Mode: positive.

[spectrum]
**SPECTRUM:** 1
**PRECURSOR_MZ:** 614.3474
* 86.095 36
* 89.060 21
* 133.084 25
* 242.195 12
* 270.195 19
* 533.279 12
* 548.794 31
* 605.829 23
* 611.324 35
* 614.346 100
Low-mass fragments fit 89.060 C4H9O2+. Often a marker: 89.060 (polyethylene glycol unit); isomers are possible. Elutes at 2.4 min.

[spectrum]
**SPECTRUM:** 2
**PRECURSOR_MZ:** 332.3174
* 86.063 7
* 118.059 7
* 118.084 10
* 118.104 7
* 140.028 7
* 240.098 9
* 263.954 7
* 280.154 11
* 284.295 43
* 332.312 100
Best ion formula, uncertain: C19H42NO3+. A better scan would help confirm this. Elutes at 4.0 min.

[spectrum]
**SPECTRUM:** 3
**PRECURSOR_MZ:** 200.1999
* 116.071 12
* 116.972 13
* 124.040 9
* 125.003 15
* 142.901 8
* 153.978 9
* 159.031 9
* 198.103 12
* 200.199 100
Best ion formula, uncertain: C12H26NO+. A better scan would help confirm this. Elutes at 4.1 min.

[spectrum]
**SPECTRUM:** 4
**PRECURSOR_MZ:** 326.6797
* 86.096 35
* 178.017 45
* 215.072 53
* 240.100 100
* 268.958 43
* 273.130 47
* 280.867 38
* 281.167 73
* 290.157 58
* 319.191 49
Low-mass fragments fit 86.096 C5H12N+. Often a marker: 86.096 (leucine or isoleucine immonium); isomers are possible. Elutes at 4.7 min.

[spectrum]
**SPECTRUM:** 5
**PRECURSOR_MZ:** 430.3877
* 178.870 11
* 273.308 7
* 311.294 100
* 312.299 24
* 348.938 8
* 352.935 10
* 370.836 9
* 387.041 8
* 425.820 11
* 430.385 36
Best ion formula, uncertain: C25H52NO4+. Elutes at 5.8 min.
Fragment ions: 311.294: C20H39O2+ (C5H13NO2 lost); 430.385: C25H52NO4+ precursor

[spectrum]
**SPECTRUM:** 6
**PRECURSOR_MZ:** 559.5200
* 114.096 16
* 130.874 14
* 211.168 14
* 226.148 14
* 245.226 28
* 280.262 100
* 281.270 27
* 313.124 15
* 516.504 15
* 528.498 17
Best ion formula, uncertain: C36H67N2O2+. This ion alone may not settle the call. Elutes at 6.0 min.

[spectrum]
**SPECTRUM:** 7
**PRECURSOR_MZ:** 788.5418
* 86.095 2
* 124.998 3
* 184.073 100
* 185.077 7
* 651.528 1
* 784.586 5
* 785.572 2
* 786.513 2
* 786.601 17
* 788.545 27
Best ion formula, uncertain: C40H80NNaO10P+. This ion alone may not settle the call. Elutes at 8.5 min.

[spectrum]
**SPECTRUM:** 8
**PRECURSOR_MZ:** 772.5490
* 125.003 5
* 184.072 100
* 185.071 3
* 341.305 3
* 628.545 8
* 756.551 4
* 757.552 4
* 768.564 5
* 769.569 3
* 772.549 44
Probably PC 34:3;O, C42H78NO9P, as [M+H]+. Elutes at 9.4 min.
Fragment ions: 184.072: C5H15NO4P+; 772.549: C42H79NO9P+ precursor

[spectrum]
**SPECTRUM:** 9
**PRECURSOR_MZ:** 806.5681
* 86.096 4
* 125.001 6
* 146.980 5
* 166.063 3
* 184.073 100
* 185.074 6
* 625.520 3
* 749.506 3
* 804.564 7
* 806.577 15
Ion C46H81NO8P+, likely [M+H]+ of C46H80NO8P; structure open. Likely class: Glycerophospholipids. Elutes at 9.4 min.
Fragment ions: 125.001: C2H6O4P+; 184.073: C5H15NO4P+

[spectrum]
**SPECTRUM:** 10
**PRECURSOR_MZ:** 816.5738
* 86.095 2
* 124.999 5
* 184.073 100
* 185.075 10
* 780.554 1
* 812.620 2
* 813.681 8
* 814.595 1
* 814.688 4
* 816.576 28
Probably PC 36:3;O2, C44H82NO10P, as [M+H]+. Elutes at 9.8 min.
Fragment ions: 124.999: C2H6O4P+; 184.073: C5H15NO4P+; 816.576: C44H83NO10P+ precursor

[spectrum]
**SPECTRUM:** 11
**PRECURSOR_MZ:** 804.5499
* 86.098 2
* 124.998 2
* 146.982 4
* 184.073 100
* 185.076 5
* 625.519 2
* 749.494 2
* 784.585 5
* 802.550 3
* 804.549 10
Ion C46H79NO8P+, likely [M+H]+ of C46H78NO8P; structure open. Elutes at 10.5 min.
Fragment ions: 184.073: C5H15NO4P+; 804.549: C46H79NO8P+ precursor

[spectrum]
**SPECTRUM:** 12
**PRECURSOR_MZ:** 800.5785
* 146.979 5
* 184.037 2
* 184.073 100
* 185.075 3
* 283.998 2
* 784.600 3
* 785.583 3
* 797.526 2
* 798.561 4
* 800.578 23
Probably PC 36:3;O, C44H82NO9P, as [M+H]+. Elutes at 10.7 min.
Fragment ions: 184.073: C5H15NO4P+; 800.578: C44H83NO9P+ precursor

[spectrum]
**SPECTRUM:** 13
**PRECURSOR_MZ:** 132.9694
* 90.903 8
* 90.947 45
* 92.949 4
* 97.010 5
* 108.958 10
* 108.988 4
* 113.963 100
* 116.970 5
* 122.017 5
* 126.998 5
Likely inorganic or metal-containing ion. Elutes at 15.0 min.

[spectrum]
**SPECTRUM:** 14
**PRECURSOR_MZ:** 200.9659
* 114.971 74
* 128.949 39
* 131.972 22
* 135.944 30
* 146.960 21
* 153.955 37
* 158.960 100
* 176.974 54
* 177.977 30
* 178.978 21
Likely inorganic or metal-containing ion. Elutes at 15.0 min.

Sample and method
Sample origin: Mus musculus
Acquired on: maXis
Health: autism spectrum disorder model
Dataset: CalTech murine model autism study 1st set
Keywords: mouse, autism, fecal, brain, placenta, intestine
